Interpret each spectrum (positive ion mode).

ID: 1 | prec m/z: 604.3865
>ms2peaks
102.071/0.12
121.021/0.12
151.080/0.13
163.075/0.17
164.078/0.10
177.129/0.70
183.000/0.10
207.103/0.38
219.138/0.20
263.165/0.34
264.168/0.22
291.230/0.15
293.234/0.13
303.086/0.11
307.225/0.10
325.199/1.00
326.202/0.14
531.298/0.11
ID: Tentative composition C34H54NO8+. This scan alone may not settle the call. RT = 7.9 min

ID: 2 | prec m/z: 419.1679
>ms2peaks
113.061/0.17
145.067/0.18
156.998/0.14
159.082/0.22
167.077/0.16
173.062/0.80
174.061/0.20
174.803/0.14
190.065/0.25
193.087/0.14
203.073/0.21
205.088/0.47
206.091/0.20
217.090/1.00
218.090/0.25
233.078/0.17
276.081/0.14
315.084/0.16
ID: Tentative composition C22H27O8+. Some main peaks are unassigned, so the spectrum may be mixed. RT = 3.9 min

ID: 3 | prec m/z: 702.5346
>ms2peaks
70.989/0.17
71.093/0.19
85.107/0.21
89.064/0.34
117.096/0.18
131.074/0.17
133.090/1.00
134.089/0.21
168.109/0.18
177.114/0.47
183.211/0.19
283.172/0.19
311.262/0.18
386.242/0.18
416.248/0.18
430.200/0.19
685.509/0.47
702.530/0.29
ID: Tentative composition C35H76NO12+. This spectrum alone may not be enough to confirm it. RT = 7.7 min

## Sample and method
Organism: Mus musculus
Acquired on: maXis
Study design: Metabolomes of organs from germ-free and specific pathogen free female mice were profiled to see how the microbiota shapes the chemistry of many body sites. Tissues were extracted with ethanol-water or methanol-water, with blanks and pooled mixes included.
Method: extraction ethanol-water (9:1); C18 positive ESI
Extract: ethanol-water (9:1)
Health: healthy
Sex: female
Genotype: germ free
Dataset: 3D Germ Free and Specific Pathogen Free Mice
Tags: mouse
